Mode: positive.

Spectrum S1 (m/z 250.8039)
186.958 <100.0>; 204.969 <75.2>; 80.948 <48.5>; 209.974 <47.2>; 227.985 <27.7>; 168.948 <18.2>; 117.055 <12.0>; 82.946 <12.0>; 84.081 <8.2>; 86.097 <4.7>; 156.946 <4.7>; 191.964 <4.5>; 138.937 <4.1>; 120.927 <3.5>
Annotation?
Likely inorganic or metal-containing ion. Estimated probability 0.65. Observed at 0.6 min.

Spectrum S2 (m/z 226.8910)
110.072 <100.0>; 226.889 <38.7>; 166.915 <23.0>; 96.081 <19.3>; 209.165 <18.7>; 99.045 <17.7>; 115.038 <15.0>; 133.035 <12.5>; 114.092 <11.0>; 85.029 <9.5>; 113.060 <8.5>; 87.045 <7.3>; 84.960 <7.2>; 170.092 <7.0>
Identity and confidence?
No formula scored well. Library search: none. Observed at 0.6 min.

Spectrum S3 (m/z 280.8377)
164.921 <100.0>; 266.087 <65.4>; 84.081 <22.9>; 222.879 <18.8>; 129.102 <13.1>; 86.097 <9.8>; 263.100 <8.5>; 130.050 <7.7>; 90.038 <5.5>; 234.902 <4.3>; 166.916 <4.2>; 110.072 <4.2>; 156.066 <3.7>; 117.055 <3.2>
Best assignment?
No formula scored well. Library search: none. Observed at 0.6 min.

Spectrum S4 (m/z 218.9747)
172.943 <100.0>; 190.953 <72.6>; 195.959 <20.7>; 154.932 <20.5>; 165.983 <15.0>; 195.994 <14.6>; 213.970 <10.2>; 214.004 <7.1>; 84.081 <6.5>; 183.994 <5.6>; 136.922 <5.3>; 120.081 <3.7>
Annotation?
Likely inorganic or metal-containing ion. Estimated probability 0.80. Observed at 0.6 min.

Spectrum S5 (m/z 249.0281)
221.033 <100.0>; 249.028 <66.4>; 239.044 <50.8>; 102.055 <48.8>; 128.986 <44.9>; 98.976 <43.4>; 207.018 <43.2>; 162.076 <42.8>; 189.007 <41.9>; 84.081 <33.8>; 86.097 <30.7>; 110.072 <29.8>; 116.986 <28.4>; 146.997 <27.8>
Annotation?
Likely calcium adduct ion: CaC7H13O7+. Estimated probability 0.84. Observed at 0.9 min.

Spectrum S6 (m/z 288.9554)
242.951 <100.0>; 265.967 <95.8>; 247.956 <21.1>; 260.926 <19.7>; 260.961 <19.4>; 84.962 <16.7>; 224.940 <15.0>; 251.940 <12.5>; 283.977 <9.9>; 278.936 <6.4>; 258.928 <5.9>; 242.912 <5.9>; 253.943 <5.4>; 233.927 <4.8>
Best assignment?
Likely inorganic or metal-containing ion. Estimated probability 0.65. Observed at 0.6 min.

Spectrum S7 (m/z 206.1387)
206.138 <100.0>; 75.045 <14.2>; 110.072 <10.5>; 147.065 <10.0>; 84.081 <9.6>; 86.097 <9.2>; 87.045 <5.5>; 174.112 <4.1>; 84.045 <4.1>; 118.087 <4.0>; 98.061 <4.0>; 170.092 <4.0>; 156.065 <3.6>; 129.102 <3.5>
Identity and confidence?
Best ion formula, uncertain: C9H20NO4+. This scan alone may not settle the call. Estimated probability 0.90. Observed at 1.0 min.
Fragment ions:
75.045 C3H7O2+
84.045 C4H6NO+
84.081 C5H10N+
86.097 C5H12N+
87.045 C4H7O2+
98.061 C5H8NO+
118.087 C5H12NO2+
147.065 C6H11O4+
174.112 C8H16NO3+
206.138 C9H20NO4+ precursor

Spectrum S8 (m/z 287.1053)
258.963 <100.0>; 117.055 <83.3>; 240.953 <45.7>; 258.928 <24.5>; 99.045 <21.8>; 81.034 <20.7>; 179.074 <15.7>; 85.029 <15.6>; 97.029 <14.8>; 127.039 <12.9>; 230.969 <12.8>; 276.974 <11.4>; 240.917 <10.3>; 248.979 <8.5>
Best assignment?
Small ions: 127.039 C6H7O3+, 117.055 C5H9O3+, 99.045 C5H7O2+, 97.029 C5H5O2+, 85.029 C4H5O2+. No formula scored well. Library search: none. Observed at 0.6 min.

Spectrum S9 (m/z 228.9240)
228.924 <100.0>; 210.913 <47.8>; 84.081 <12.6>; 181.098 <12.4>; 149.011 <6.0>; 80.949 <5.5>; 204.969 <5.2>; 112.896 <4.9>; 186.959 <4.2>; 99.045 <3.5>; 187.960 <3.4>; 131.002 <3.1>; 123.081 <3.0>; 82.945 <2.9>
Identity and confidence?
Mass differences fit H2O to 210.913. No formula scored well. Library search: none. Observed at 0.6 min.

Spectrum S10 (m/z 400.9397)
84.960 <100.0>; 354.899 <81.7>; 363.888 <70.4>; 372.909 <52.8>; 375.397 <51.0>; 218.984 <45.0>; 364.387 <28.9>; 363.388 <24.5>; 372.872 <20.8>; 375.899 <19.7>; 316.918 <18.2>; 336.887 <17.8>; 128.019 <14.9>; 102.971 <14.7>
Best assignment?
Likely inorganic or metal-containing ion. Estimated probability 0.80. Observed at 0.6 min.

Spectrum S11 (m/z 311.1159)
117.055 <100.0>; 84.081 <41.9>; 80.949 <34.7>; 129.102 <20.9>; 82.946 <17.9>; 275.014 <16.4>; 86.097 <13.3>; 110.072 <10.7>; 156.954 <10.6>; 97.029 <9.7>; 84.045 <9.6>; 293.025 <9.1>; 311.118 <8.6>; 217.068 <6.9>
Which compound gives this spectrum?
Small ions: 129.102 C6H13N2O+, 117.055 C5H9O3+, 110.072 C5H8N3+, 97.029 C5H5O2+, 86.097 C5H12N+. No formula scored well. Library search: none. Observed at 0.6 min.

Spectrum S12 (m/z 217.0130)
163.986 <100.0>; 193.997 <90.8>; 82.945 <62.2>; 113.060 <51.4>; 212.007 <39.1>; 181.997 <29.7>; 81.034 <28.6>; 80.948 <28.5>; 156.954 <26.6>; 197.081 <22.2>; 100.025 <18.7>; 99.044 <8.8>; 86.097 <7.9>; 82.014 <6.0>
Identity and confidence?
Small ions: 81.034 C5H5O+. No formula scored well. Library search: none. Observed at 0.7 min.

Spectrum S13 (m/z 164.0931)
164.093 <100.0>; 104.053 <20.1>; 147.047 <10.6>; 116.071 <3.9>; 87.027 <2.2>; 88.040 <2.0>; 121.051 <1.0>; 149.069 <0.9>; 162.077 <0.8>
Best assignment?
Small ions: 116.071 C5H10NO2+, 88.040 C3H6NO2+. No formula scored well. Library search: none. Observed at 1.1 min.

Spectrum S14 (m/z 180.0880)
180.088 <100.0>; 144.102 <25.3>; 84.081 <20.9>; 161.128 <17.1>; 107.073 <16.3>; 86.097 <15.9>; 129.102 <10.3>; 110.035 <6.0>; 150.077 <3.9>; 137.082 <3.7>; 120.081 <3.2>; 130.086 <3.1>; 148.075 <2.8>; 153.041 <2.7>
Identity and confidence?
Best ion formula, uncertain: C7H10N5O+. The call may need more than this one scan. Observed at 1.0 min.

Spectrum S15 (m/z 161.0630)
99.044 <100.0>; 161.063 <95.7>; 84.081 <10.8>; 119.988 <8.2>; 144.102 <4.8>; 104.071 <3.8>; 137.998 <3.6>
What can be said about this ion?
Small ions: 99.044 C5H7O2+, 84.081 C5H10N+. No formula scored well. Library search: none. Observed at 0.8 min.

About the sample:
Study organism: Lingulodinium
Mass spectrometer: Q Exactive
Setting: coastal pier, red tide bloom
Method: positive mode
Material: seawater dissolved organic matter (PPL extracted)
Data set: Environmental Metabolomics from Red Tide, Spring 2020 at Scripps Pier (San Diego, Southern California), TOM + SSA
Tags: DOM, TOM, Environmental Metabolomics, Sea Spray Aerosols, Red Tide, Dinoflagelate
